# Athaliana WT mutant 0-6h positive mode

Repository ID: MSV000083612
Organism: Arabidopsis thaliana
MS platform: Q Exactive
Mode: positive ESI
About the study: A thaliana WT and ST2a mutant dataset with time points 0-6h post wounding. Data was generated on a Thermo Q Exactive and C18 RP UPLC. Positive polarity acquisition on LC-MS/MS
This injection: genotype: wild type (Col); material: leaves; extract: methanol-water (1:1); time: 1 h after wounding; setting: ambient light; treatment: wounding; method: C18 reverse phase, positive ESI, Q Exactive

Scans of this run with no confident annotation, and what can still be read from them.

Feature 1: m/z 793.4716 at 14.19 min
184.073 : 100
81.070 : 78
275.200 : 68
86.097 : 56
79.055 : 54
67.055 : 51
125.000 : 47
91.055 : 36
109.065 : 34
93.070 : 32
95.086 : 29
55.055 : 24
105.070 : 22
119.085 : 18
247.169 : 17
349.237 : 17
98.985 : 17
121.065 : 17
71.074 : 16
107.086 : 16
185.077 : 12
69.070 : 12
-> By mass alone: 121.065 C8H9O+, 119.085 C9H11+, 109.065 C7H9O+, 107.086 C8H11+, 105.070 C8H9+, 95.086 C7H11+, 93.070 C7H9+, 91.055 C7H7+, 86.097 C5H12N+, 81.070 C6H9+, 79.055 C6H7+, 69.070 C5H9+, 67.055 C5H7+, 55.055 C4H7+. Possible markers: 91.055 (benzyl or tropylium).

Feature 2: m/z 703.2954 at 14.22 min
601.265 : 100
643.275 : 76 <C35H39N4O8+>
629.260 : 44 <C34H37N4O8+>
223.122 : 44 <C15H15N2+>
611.249 : 43
237.138 : 41 <C16H17N2+>
569.239 : 40
209.107 : 34 <C14H13N2+>
224.130 : 29
184.073 : 29 <C9H12O4+•>
583.254 : 28
225.138 : 23 <C15H17N2+>
671.270 : 22 <C36H39N4O9+>
239.154 : 22 <C16H19N2+>
211.123 : 21 <C14H15N2+>
541.244 : 21
221.107 : 20 <C15H13N2+>
551.229 : 20
210.114 : 19
325.155 : 17 <C19H21N2O3+>
314.165 : 17 <C21H20N3+>
222.115 : 16 <C15H14N2+•>
-> Tentative composition C37H43N4O10+. Confidence 0.51.

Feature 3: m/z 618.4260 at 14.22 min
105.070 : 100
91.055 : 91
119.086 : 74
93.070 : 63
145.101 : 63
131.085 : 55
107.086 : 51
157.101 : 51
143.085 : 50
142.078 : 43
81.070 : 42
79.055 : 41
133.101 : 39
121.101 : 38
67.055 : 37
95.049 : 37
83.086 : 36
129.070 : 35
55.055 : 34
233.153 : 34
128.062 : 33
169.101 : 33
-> By mass alone: 169.101 C13H13+, 157.101 C12H13+, 145.101 C11H13+, 143.085 C11H11+, 133.101 C10H13+, 131.085 C10H11+, 129.070 C10H9+, 121.101 C9H13+, 119.086 C9H11+, 107.086 C8H11+, 105.070 C8H9+, 95.049 C6H7O+, 93.070 C7H9+, 91.055 C7H7+, 83.086 C6H11+, 81.070 C6H9+, 79.055 C6H7+, 67.055 C5H7+, 55.055 C4H7+. Possible markers: 91.055 (benzyl or tropylium). Candidate ion formulas, none certain: C36H61NO5P+ 0.23.

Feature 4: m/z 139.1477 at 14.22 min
56.965 : 100
55.055 : 75 <C4H7+>
83.086 : 60 <C6H11+>
69.070 : 39 <C5H9+>
97.102 : 15 <C7H13+>
72.938 : 9
57.071 : 8 <C4H9+>
97.992 : 6
55.935 : 6
56.050 : 6
113.964 : 6
56.943 : 5
61.054 : 5
77.098 : 5
-> The ion is C10H19+. Confidence 1.00.

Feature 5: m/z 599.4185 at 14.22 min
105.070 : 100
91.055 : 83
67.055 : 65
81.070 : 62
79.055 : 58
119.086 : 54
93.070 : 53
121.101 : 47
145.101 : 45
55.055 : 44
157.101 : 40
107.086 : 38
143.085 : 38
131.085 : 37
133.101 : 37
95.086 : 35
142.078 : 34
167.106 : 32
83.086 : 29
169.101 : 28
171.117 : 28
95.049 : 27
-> By mass alone: 171.117 C13H15+, 169.101 C13H13+, 157.101 C12H13+, 145.101 C11H13+, 133.101 C10H13+, 131.085 C10H11+, 121.101 C9H13+, 119.086 C9H11+, 107.086 C8H11+, 105.070 C8H9+, 95.086 C7H11+, 95.049 C6H7O+, 93.070 C7H9+, 91.055 C7H7+, 83.086 C6H11+, 81.070 C6H9+, 79.055 C6H7+, 67.055 C5H7+, 55.055 C4H7+. Possible markers: 91.055 (benzyl or tropylium). Candidate ion formulas, none certain: C39H55N2O3+ 0.33.

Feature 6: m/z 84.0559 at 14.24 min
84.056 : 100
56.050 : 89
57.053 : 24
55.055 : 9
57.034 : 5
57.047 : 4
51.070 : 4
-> By mass alone: 57.034 C3H5O+, 56.050 C3H6N+, 55.055 C4H7+.

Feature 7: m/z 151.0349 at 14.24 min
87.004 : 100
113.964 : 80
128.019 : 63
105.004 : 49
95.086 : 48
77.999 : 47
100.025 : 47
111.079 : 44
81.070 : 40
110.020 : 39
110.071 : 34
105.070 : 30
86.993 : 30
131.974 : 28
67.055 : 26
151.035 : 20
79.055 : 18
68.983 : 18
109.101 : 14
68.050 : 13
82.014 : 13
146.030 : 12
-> No confident match or formula.

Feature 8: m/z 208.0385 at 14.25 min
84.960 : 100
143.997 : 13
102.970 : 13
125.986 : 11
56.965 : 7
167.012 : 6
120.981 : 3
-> Likely inorganic or metal-containing ion. Confidence 0.80.

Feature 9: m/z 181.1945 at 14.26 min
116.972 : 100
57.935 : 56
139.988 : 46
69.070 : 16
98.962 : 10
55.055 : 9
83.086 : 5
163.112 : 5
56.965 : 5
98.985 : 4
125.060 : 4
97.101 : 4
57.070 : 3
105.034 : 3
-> By mass alone: 83.086 C6H11+, 69.070 C5H9+, 55.055 C4H7+.

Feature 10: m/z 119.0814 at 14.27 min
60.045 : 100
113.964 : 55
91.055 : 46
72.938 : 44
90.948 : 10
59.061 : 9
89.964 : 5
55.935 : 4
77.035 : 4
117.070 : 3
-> Tentative composition C4H11N2O2+. Much of the strong signal is not assigned to this ion.

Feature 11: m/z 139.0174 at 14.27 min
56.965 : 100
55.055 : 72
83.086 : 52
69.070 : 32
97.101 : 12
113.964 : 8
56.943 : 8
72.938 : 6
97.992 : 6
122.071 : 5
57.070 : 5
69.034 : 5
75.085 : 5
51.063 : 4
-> Probably not a sample metabolite as such: calcium adduct ion, CaC4H7N2O+. This scan alone may not settle the call. Confidence 0.77.

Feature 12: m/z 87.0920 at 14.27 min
87.092 : 100 <C4H11N2+ precursor>
70.066 : 75 <C4H8N+>
59.061 : 5 <C2H7N2+>
58.066 : 3
53.039 : 2
-> Ion C4H11N2+, likely [M+H]+ of C4H10N2; structure open. Confidence 0.87.

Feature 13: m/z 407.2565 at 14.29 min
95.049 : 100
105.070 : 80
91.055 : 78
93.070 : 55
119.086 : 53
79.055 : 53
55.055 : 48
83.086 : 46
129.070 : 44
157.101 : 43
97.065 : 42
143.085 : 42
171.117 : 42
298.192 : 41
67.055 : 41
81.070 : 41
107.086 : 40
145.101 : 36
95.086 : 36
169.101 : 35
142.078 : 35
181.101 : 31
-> Candidate ion formulas, none certain: C27H35O3+ 0.86. If C27H35O3+: fragment formulas: 181.101 C14H13+, 171.117 C13H15+, 169.101 C13H13+, 157.101 C12H13+, 145.101 C11H13+, 143.085 C11H11+, 129.070 C10H9+, 119.086 C9H11+, 107.086 C8H11+, 105.070 C8H9+, 97.065 C6H9O+, 95.086 C7H11+, 95.049 C6H7O+, 93.070 C7H9+, 91.055 C7H7+, 83.086 C6H11+, 81.070 C6H9+, 79.055 C6H7+, 67.055 C5H7+, 55.055 C4H7+.

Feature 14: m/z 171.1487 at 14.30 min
72.045 : 100 <C3H6NO+>
171.149 : 88 <C9H19N2O+ precursor>
89.071 : 47 <C3H9N2O+>
55.055 : 28 <C4H7+>
83.086 : 25 <C6H11+>
156.093 : 9
143.085 : 6
88.953 : 5
141.070 : 5
84.045 : 3
-> Ion C9H19N2O+, likely [M+H]+ of C9H18N2O; structure open. Confidence 0.87.
Possible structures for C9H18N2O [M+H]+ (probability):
  27% 3-Cyclohexyl-1,1-dimethylurea, CN(C)C(=O)NC1CCCCC1
  73% something else

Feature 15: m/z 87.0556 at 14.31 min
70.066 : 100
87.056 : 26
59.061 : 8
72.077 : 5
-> By mass alone: 59.061 C2H7N2+.

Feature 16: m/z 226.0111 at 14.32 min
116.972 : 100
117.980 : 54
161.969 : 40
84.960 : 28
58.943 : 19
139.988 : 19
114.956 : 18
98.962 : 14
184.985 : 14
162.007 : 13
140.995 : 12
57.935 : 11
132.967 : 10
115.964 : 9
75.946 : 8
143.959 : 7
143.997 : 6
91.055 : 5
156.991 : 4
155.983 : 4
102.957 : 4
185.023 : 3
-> Likely inorganic or metal-containing ion. Confidence 0.80.

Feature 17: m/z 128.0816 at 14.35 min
111.092 : 100
70.066 : 62 <C4H8N+>
58.066 : 47 <C3H8N+>
86.060 : 39 <C4H8NO+>
128.082 : 23 <C5H10N3O+ precursor>
85.077 : 12 <C4H9N2+>
100.087 : 10 <C4H10N3+>
82.066 : 7
84.056 : 6 <C3H6N3+>
59.061 : 4
55.055 : 3
68.050 : 3
83.061 : 3
-> Tentative composition C5H10N3O+. Confidence 0.80.

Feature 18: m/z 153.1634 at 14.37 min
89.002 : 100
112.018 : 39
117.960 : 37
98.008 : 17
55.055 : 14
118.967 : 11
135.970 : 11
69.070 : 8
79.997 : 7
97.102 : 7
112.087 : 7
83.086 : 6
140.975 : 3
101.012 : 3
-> Tentative composition C11H21+. The call may need more than this one scan. Much of the strong signal is not assigned to this ion.

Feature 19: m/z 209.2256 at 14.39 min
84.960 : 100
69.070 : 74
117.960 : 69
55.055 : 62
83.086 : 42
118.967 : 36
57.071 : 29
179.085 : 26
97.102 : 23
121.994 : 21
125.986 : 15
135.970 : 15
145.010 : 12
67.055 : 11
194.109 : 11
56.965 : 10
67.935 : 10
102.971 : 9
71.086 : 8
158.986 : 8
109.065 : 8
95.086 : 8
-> The ion is C15H29+. Much of the strong signal is not assigned to this ion.

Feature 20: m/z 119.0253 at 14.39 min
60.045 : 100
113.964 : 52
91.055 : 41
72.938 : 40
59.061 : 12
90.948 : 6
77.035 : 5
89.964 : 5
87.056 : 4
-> Unknown.

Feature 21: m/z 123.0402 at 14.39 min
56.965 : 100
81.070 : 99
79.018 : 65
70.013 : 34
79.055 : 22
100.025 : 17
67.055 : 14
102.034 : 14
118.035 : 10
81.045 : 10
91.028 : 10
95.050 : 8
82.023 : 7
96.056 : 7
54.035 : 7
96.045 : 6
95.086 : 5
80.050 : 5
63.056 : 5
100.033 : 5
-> By mass alone: 54.035 C3H4N+.

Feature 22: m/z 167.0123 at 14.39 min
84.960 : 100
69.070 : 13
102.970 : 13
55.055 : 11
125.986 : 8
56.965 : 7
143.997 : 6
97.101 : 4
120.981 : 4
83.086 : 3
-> Likely inorganic or metal-containing ion. This scan alone may not settle the call. Confidence 0.78.
